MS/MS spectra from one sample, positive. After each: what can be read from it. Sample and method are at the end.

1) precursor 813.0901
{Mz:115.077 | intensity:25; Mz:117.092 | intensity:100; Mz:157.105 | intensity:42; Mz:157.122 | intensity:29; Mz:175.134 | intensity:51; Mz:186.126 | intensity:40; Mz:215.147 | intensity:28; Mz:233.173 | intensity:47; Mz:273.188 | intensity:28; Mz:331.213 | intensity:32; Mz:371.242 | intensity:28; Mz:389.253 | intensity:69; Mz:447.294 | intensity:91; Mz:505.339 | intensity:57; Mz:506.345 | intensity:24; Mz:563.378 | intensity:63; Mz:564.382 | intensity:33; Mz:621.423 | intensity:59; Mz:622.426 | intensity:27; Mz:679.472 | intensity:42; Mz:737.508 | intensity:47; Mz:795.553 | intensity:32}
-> Unknown. RT = 591 s

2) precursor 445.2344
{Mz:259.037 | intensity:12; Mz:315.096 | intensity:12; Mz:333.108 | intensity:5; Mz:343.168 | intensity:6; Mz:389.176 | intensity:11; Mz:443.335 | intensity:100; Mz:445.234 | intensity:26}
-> Ion formula probably C20H39NaO7P+. Much of the strong signal is not assigned to this ion. RT = 646 s

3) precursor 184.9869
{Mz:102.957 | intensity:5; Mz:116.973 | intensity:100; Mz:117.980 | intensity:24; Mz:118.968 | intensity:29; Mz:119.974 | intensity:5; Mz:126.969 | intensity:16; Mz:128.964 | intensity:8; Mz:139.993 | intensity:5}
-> Reads as inorganic or metal-containing ion. (p = 0.80). RT = 620 s

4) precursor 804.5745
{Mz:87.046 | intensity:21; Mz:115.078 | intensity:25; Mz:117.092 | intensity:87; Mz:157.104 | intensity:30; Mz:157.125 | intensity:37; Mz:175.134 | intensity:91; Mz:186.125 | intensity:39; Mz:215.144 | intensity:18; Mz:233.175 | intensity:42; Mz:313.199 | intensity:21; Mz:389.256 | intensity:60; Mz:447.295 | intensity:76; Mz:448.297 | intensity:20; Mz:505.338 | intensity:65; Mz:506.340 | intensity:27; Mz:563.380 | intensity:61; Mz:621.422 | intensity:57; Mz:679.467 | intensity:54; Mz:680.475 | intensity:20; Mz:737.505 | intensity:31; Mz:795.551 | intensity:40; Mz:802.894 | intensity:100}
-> Fragments with one fitting formula: 87.046 C4H7O2+. RT = 588 s

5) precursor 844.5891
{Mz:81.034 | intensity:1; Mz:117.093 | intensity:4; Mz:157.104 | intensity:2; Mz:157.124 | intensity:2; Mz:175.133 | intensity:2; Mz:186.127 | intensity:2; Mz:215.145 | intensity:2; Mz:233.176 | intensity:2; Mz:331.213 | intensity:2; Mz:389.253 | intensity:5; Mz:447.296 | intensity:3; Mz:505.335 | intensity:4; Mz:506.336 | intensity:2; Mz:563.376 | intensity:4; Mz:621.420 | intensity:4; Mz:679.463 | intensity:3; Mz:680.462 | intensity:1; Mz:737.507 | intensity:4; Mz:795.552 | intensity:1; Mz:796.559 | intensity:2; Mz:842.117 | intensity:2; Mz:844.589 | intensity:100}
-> Fragments with one fitting formula: 157.124 C9H17O2+. RT = 602 s

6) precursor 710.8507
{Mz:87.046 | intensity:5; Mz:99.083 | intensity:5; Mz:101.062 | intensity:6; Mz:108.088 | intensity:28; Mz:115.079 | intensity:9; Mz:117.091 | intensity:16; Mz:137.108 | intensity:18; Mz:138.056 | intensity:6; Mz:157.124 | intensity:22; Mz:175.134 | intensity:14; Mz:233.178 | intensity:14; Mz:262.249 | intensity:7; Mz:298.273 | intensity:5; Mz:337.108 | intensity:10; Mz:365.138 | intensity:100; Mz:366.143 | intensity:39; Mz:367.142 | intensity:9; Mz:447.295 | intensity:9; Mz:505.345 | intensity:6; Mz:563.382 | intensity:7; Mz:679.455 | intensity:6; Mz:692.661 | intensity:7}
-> Fragments with one fitting formula: 137.108 C8H13N2+, 101.062 C5H9O2+. RT = 571 s

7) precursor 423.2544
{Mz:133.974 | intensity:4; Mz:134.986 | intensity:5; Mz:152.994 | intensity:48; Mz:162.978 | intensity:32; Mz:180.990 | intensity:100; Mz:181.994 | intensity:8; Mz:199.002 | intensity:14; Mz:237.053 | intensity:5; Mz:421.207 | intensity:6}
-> Tentatively dibutyl 2-dibutoxyphosphorylbutanedioate, CCCCOC(=O)CC(C(=O)OCCCC)P(=O)(OCCCC)OCCCC (C20H39O7P, [M+H]+). This scan alone may not settle the call. (p = 0.54). RT = 642 s.
Chance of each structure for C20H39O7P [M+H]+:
dibutyl 2-dibutoxyphosphorylbutanedioate, CCCCOC(=O)CC(C(=O)OCCCC)P(=O)(OCCCC)OCCCC 54%
something else 46%
Peak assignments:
237.053 = C8H14O6P+ loss of C12H26O
180.990 = C4H6O6P+
162.978 = C4H4O5P+
152.994 = C3H6O5P+
134.986 = C3H4O4P+

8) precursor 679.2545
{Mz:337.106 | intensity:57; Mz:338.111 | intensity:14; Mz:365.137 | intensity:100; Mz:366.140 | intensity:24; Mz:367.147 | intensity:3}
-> Formula candidates: C40H39O10+ 0.16. RT = 630 s

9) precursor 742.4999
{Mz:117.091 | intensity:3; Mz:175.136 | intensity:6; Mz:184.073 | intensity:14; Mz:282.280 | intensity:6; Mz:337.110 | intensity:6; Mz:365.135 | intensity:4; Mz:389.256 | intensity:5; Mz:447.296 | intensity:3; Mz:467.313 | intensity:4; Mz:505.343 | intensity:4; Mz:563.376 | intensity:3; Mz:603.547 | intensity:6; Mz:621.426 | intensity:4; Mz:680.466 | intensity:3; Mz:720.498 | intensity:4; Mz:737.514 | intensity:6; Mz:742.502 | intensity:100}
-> Formula candidates: C38H74NNaO9P+ 0.11. RT = 575 s

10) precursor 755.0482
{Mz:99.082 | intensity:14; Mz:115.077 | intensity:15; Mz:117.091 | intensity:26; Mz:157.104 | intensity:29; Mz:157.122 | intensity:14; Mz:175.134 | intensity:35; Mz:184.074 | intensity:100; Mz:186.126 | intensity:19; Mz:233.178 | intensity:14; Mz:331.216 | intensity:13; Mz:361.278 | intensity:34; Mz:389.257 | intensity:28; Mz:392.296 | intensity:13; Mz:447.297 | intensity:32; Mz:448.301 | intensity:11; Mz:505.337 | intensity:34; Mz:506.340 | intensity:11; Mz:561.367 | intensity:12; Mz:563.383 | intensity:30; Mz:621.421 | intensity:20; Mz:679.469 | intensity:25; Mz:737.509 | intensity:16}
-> Fragments with one fitting formula: 99.082 C6H11O+. RT = 566 s

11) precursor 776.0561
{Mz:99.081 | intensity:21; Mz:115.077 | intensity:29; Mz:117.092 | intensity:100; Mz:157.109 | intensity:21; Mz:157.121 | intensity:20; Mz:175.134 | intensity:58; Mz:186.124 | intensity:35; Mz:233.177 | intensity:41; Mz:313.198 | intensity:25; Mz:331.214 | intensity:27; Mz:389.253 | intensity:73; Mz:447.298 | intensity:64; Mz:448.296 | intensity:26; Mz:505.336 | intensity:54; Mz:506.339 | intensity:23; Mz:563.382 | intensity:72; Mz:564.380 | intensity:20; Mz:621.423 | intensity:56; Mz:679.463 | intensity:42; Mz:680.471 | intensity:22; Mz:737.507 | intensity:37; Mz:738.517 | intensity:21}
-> Fragments with one fitting formula: 115.077 C6H11O2+. RT = 576 s

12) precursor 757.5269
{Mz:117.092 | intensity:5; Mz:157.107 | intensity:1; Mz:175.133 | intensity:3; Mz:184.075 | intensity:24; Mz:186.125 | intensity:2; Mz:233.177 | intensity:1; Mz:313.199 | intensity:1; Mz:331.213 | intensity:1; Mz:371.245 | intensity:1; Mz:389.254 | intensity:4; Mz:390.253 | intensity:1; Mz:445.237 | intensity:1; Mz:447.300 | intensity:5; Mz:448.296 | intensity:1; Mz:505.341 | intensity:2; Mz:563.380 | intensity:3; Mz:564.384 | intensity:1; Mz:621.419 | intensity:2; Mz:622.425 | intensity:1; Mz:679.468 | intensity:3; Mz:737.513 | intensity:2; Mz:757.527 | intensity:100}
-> Ion formula probably C42H75N2NaO6P+. Another ion of the same compound would help confirm this. (p = 0.88). RT = 564 s.
Peak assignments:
757.527 = C42H75N2NaO6P+ precursor
186.125 = C11H17NNa+
175.133 = C9H19O3+
117.092 = C6H13O2+

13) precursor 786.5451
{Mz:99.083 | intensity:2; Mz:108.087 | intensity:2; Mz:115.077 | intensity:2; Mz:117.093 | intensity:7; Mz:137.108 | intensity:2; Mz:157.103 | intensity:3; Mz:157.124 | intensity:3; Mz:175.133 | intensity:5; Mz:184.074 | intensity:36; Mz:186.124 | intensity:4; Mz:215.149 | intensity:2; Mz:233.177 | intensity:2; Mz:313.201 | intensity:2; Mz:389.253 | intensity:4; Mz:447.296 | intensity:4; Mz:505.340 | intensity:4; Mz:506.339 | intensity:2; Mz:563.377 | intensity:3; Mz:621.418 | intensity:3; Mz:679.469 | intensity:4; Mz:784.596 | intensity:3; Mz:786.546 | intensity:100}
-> Ion formula probably C44H78NNaO7P+. Another ion of the same compound would help confirm this. (p = 0.74). RT = 574 s.
Peak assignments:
786.546 = C44H78NNaO7P+ precursor
186.124 = C11H17NNa+
175.133 = C9H19O3+
157.103 = C12H13+

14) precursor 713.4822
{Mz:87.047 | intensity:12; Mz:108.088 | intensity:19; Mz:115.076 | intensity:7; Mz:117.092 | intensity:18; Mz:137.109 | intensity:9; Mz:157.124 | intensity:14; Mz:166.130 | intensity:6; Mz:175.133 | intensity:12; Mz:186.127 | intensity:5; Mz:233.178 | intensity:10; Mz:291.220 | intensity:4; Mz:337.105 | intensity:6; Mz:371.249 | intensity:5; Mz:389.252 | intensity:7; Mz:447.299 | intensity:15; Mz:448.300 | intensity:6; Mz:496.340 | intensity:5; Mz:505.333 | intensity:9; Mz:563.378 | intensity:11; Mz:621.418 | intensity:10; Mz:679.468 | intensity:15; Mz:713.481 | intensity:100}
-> Fragments with one fitting formula: 157.124 C9H17O2+, 137.109 C8H13N2+. RT = 561 s

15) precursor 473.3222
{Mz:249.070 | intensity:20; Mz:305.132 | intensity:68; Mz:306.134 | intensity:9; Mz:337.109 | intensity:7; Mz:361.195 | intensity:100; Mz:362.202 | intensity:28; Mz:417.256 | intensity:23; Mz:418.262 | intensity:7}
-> Ion C29H46O3P+, likely [M+H]+ of C29H45O3P; structure open. Class: Benzene and substituted derivatives. This scan alone may not settle the call. (p = 0.82). RT = 558 s.
Chance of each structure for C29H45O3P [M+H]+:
CC(C)(C)c1ccc(OP(C)(=O)Oc2ccc(C(C)(C)C)cc2C(C)(C)C)c(C(C)(C)C)c1 20%
bis(2,4-ditert-butylphenyl) methyl phosphite, COP(Oc1ccc(C(C)(C)C)cc1C(C)(C)C)Oc1ccc(C(C)(C)C)cc1C(C)(C)C 11%
Cc1cc(C(C)(C)C)c(OP(O)Oc2ccc(C(C)(C)C)cc2C(C)(C)C)c(C(C)(C)C)c1 9%
something else 60%
Peak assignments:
417.256 = C25H38O3P+ loss of C4H8
361.195 = C21H30O3P+ loss of C8H16
305.132 = C17H22O3P+ loss of C12H24

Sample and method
Species: Homo sapiens
Instrument: maXis
Preparation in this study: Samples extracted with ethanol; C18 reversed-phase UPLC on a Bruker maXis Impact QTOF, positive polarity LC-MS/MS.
Clinical group: healthy late preterm infant
Method: C18 RP-UPLC maXis Impact positive mode
Material: feces
